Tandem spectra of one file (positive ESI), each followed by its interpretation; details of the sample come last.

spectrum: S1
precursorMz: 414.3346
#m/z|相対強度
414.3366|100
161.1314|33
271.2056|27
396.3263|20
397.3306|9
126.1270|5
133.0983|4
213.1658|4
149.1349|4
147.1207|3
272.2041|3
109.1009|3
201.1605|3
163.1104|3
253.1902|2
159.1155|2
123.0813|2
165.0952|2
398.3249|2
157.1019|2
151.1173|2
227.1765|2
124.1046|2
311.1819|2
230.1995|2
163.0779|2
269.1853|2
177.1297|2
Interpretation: Tentatively Solasodine, CC1CCC2(NC1)OC1CC3C4CC=C5CC(O)CCC5(C)C4CCC3(C)C1C2C (C27H43NO2, [M+H]+). Likely class: Steroids and steroid derivatives. Retention time: 307 s.
Fragment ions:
  m/z 109.1009 C8H13+
  m/z 126.1270 C8H16N+
  m/z 159.1155 C12H15+
  m/z 161.1314 C12H17+
  m/z 163.1104 C11H15O+
  m/z 271.2056 C19H27O+ loss of C8H17NO
  m/z 396.3263 C27H42NO+ loss of H2O
  m/z 414.3366 C27H44NO2+ (precursor)
Candidates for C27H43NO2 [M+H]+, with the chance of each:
  Solasodine, CC1CCC2(NC1)OC1CC3C4CC=C5CC(O)CCC5(C)C4CCC3(C)C1C2C: 0.57
  CC1CCC2(NC1)OC1CC3C4CCC5CCC=C(O)C5(C)C4CCC3(C)C1C2C: 0.06
  something else: 0.37

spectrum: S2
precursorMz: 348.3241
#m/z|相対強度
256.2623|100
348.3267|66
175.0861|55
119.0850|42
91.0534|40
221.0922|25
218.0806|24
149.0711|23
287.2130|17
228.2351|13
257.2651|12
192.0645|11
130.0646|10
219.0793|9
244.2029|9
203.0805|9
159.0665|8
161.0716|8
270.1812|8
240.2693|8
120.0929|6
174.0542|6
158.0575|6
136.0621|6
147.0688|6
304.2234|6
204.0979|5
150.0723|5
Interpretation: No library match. No confident formula. Fragments with one fitting formula: 130.0646 C9H8N+, 119.0850 C9H11+, 91.0534 C7H7+. Retention time: 308 s.

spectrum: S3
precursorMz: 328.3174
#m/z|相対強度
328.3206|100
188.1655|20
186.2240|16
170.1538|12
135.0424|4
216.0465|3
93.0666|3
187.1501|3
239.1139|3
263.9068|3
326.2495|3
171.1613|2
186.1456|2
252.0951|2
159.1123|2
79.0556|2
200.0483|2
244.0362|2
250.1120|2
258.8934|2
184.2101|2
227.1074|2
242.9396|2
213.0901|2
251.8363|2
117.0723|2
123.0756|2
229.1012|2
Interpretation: The ion is C20H42NO2+. This scan alone may not settle the call. Retention time: 310 s.

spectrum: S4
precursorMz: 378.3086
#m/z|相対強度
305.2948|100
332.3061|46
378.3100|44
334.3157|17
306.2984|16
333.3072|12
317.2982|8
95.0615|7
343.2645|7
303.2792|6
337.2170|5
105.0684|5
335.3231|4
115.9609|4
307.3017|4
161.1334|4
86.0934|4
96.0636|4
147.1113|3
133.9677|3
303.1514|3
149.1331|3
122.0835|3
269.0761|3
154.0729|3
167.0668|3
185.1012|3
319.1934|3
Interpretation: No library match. Ranked ion formulas (unconfirmed): C22H40N3O2+ (score 0.18, explains 32%). Retention time: 313 s.

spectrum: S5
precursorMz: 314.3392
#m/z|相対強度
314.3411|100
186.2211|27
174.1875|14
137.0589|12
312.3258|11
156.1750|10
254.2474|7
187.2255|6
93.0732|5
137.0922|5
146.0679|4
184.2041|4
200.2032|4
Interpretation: Tentative composition C20H44NO+. This scan alone may not settle the call. Retention time: 314 s.

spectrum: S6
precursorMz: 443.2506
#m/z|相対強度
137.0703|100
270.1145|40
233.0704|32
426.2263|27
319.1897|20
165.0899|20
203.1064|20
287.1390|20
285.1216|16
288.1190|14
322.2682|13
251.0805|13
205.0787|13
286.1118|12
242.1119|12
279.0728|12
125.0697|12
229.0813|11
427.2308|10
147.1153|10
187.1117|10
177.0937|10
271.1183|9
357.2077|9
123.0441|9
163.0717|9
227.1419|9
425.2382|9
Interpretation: Tentative composition C25H35N2O5+. This scan alone may not settle the call. Retention time: 316 s.
Fragment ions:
  m/z 123.0441 C7H7O2+
  m/z 125.0697 C6H9N2O+
  m/z 137.0703 C7H9N2O+
  m/z 147.1153 C11H15+
  m/z 165.0899 C10H13O2+
  m/z 187.1117 C13H15O+
  m/z 203.1064 C13H15O2+
  m/z 227.1419 C16H19O+
  m/z 229.0813 C9H13N2O5+
  m/z 233.0704 C15H9N2O+
  m/z 285.1216 C16H17N2O3+ loss of C9H18O2
  m/z 287.1390 C16H19N2O3+ loss of C9H16O2
  m/z 319.1897 C19H27O4+ loss of C6H8N2O
  m/z 426.2263 C25H32NO5+ loss of NH3

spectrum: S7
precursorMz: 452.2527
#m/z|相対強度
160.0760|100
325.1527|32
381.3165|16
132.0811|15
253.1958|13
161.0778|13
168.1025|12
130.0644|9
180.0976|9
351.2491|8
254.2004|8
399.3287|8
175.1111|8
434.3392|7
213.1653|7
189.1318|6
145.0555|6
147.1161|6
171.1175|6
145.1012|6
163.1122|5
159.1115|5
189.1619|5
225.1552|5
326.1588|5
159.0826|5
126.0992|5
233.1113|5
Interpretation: Tentative composition C26H34N3O4+. This scan alone may not settle the call. Retention time: 316 s.

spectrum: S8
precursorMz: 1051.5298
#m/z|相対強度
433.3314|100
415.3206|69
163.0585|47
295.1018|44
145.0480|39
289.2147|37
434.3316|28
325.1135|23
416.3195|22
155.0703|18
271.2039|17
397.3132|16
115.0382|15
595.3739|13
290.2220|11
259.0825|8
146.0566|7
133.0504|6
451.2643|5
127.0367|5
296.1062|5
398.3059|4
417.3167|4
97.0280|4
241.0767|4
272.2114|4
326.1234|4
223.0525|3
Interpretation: [M+H]+ of C50H82O23; a weak lead is Gitonin, CC1CCC2(OC1)OC1CC3C4CCC5CC(OC6OC(CO)C(OC7OC(CO)C(O)C(OC8OCC(O)C(O)C8O)C7OC7OC(CO)C(O)C(O)C7O)C(O)C6O)C(O)CC5(C)C4CCC3(C)C1C2C or something close to it. Likely class: Steroids and steroid derivatives. Retention time: 317 s.
Fragment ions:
  m/z 97.0280 C5H5O2+
  m/z 115.0382 C5H7O3+
  m/z 145.0480 C6H9O4+
  m/z 155.0703 C8H11O3+
  m/z 163.0585 C6H11O5+
  m/z 271.2039 C19H27O+
  m/z 289.2147 C19H29O2+
  m/z 290.2220 C19H30O2+•
  m/z 295.1018 C11H19O9+
  m/z 415.3206 C27H43O3+
  m/z 433.3314 C27H45O4+
Candidates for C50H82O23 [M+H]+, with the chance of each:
  Gitonin, CC1CCC2(OC1)OC1CC3C4CCC5CC(OC6OC(CO)C(OC7OC(CO)C(O)C(OC8OCC(O)C(O)C8O)C7OC7OC(CO)C(O)C(O)C7O)C(O)C6O)C(O)CC5(C)C4CCC3(C)C1C2C: 0.12
  something else: 0.88

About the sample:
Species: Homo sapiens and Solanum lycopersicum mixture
Instrument: maXis
Preparation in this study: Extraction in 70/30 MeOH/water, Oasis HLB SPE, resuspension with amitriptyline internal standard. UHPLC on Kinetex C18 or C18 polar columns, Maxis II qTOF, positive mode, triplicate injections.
Extract: 70/30 methanol/water, SPE Oasis HLB
Serum percent: 0
Material: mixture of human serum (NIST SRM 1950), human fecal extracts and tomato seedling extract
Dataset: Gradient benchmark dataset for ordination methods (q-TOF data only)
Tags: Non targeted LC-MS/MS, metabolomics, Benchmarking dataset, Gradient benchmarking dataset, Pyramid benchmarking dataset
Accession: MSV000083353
